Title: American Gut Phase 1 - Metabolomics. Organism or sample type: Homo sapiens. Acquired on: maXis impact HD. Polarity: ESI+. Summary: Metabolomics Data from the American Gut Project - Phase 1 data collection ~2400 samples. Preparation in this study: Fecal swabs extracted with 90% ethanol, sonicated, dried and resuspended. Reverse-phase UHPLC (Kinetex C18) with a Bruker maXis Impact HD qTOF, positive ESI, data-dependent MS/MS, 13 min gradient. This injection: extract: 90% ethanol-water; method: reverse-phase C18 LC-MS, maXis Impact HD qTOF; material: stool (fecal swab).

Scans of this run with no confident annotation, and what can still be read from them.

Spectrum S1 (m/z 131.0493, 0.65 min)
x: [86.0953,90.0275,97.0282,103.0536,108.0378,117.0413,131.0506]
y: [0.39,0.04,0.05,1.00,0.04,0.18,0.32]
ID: Losses from the precursor: CO to 103.0536. Fragments with one fitting formula: 103.0536 C8H7+.

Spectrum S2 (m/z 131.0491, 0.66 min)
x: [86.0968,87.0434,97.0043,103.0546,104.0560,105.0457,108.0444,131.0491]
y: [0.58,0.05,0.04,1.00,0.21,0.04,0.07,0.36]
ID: Losses from the precursor: CO to 103.0546.

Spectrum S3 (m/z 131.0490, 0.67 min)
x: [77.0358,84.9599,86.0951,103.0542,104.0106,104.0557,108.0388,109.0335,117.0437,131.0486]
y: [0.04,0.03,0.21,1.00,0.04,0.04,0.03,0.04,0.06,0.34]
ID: Losses from the precursor: CO to 103.0542. Fragments with one fitting formula: 103.0542 C8H7+.

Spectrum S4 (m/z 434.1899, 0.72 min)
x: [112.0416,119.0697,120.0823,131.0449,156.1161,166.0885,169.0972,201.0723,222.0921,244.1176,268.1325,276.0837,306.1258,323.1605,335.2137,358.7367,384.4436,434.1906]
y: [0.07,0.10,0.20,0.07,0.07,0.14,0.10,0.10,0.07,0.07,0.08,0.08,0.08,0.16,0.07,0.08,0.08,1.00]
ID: Fragments with one fitting formula: 169.0972 C8H13N2O2+, 119.0697 C5H11O3+.

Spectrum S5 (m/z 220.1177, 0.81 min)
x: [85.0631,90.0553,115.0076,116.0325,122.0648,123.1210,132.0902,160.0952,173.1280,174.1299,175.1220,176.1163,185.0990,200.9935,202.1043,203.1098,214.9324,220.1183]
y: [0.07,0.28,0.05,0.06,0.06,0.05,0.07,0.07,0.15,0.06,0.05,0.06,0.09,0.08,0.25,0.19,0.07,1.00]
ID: Likely formula C9H17NO5 ([M+H]+, ion C9H18NO5+).

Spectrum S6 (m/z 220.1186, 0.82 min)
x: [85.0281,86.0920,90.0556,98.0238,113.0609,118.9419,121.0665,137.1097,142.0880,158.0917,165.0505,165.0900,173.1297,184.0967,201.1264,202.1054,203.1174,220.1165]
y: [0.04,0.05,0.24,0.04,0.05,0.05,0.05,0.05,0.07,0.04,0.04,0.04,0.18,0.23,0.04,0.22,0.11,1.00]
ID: Composition C9H18NO5+; not identified further.

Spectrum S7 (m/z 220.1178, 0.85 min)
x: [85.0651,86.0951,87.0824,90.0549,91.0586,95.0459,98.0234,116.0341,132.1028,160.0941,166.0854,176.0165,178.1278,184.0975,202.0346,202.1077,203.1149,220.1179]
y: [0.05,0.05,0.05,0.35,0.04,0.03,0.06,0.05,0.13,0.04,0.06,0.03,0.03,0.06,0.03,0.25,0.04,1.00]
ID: Tentatively pantothenic acid, CC(C)(CO)C(O)C(=O)NCCC(=O)O (C9H17NO5, [M+H]+).
Structure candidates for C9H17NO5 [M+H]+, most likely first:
  pantothenic acid, CC(C)(CO)C(O)C(=O)NCCC(=O)O, p=0.56
  not listed, p=0.44
Annotated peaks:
  85.0651 = C5H9O+
  90.0549 = C3H8NO2+
  98.0234 = C4H4NO2+
  116.0341 = C4H6NO3+
  166.0854 = C9H12NO2+ (3 H2O lost)
  202.1077 = C9H16NO4+ (H2O lost)
  220.1179 = precursor

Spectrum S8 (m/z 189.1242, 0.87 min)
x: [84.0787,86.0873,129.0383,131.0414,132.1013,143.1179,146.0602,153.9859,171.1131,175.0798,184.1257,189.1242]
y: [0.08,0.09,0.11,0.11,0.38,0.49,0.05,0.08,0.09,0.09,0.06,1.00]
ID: Losses from the precursor: H2O to 171.1131, CH2O2 to 143.1179. Fragments with one fitting formula: 143.1179 C7H15N2O+, 132.1013 C6H14NO2+.

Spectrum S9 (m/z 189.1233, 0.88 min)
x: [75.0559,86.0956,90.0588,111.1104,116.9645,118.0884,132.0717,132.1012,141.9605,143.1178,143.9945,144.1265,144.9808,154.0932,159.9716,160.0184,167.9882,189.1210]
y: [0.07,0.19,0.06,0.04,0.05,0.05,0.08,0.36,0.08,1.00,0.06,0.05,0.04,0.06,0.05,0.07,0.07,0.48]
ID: Likely formula C8H16N2O3 ([M+H]+, ion C8H17N2O3+). A better scan would help confirm this.
Structure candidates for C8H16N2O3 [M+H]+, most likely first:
  Gly-Ile, CCC(C)C(NC(=O)CN)C(=O)O, p=0.15
  not listed, p=0.85
Annotated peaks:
  75.0559 = C2H7N2O+
  86.0956 = C5H12N+
  132.1012 = C6H14NO2+ (C2H3NO lost)
  143.1178 = C7H15N2O+ (CH2O2 lost)
  189.1210 = precursor

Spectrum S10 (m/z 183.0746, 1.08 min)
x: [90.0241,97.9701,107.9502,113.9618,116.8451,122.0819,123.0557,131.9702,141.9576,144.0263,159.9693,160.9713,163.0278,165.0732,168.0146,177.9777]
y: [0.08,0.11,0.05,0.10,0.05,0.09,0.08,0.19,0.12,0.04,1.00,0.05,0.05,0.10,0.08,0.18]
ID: Reads as inorganic or metal-containing ion. A better scan would help confirm this.

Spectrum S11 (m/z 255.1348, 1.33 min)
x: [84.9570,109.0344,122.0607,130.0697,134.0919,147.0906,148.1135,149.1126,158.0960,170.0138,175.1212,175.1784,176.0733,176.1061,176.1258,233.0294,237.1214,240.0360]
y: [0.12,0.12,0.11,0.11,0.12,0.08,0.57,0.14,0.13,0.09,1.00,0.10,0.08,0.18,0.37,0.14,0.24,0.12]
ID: Composition C12H19N2O4+; not identified further. A better scan would help confirm this.

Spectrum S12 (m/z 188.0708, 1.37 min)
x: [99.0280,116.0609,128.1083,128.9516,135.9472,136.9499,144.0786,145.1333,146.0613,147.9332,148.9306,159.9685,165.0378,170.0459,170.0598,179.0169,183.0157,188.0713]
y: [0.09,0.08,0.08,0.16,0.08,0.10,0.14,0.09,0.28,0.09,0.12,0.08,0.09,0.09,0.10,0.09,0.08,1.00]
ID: Composition C11H10NO2+; not identified further. A better scan would help confirm this.

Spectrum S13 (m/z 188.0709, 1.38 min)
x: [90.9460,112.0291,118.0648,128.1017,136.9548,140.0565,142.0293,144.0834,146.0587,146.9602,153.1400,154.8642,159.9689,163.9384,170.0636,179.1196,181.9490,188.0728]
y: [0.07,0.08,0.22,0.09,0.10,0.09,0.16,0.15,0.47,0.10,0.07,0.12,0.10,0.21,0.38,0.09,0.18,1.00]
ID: Losses from the precursor: C2H6O to 142.0293. Fragments with one fitting formula: 118.0648 C8H8N+.

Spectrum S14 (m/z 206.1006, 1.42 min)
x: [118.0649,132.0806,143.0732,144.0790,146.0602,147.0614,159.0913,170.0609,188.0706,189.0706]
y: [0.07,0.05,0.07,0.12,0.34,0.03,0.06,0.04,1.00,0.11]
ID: Fragments with one fitting formula: 132.0806 C9H10N+, 118.0649 C8H8N+.

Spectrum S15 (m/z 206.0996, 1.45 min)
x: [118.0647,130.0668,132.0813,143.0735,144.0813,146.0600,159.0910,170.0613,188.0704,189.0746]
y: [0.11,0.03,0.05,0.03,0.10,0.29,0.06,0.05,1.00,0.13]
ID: Fragments with one fitting formula: 118.0647 C8H8N+.

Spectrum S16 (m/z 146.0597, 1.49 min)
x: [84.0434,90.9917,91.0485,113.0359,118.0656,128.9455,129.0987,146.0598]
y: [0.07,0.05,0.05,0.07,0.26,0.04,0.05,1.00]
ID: Tentative composition C9H8NO+. A better scan would help confirm this.

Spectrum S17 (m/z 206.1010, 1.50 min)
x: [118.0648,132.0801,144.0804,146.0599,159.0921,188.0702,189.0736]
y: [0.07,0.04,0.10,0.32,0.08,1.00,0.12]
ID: Fragments with one fitting formula: 144.0804 C10H10N+, 118.0648 C8H8N+.

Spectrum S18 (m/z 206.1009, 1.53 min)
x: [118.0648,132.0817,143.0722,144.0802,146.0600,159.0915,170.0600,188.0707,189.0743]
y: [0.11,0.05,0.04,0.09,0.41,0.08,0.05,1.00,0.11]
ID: Fragments with one fitting formula: 144.0802 C10H10N+, 118.0648 C8H8N+.

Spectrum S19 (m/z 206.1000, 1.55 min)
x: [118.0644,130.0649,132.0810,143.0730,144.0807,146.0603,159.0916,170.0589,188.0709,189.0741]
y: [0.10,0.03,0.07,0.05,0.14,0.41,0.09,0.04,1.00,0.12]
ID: Fragments with one fitting formula: 144.0807 C10H10N+, 132.0810 C9H10N+, 118.0644 C8H8N+.

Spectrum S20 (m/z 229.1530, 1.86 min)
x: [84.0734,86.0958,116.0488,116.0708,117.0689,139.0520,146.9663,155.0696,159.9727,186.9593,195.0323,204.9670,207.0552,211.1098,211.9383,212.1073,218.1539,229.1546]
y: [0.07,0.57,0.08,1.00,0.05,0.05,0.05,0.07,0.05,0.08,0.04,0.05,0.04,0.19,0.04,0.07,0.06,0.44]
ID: Fragments with one fitting formula: 155.0696 C8H11O3+, 116.0708 C5H10NO2+, 86.0958 C5H12N+. Possible markers: 86.0958 (leucine or isoleucine immonium).

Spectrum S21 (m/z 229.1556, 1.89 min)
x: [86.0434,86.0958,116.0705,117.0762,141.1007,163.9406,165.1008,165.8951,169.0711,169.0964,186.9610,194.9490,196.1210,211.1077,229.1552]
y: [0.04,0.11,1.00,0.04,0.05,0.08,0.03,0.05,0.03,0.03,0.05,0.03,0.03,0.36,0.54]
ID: Likely formula C11H20N2O3 ([M+H]+, ion C11H21N2O3+). A better scan would help confirm this.
Structure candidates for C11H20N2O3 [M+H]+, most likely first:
  H-Ile-Pro-OH, CCC(C)C(N)C(=O)N1CCCC1C(=O)O, p=0.12
  Leucylproline, CC(C)CC(N)C(=O)N1CCCC1C(=O)O, p=0.06
  not listed, p=0.82
Annotated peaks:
  86.0958 = C5H12N+
  116.0705 = C5H10NO2+
  229.1552 = precursor

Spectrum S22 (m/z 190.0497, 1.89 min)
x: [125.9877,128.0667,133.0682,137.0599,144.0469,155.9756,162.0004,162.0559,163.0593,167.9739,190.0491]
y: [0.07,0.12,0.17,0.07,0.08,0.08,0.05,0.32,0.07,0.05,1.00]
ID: Tentative composition C10H8NO3+.

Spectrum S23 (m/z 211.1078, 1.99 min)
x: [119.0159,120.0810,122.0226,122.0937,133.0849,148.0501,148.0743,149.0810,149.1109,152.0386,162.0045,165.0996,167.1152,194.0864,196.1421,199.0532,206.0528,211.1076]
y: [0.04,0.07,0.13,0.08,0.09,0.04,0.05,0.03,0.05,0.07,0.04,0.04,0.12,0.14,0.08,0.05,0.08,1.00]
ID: Composition C10H15N2O3+; not identified further. A better scan would help confirm this.

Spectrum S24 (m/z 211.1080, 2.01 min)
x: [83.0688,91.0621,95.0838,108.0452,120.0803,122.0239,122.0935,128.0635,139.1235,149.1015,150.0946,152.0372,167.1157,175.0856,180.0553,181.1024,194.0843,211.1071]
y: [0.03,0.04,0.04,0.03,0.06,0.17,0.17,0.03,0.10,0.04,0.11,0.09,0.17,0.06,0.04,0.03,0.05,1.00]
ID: Tentative composition C10H15N2O3+.

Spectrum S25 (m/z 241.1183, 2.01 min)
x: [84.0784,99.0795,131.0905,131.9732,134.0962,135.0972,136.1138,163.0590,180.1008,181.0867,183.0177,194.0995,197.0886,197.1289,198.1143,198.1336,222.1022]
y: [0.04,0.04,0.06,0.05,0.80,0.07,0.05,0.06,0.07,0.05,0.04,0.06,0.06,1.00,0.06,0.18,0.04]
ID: Likely formula C11H16N2O4 ([M+H]+, ion C11H17N2O4+). A better scan would help confirm this.
Annotated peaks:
  134.0962 = C9H12N+
  180.1008 = C10H14NO2+ (CH3NO2 lost)
  197.1289 = C10H17N2O2+ (CO2 lost)
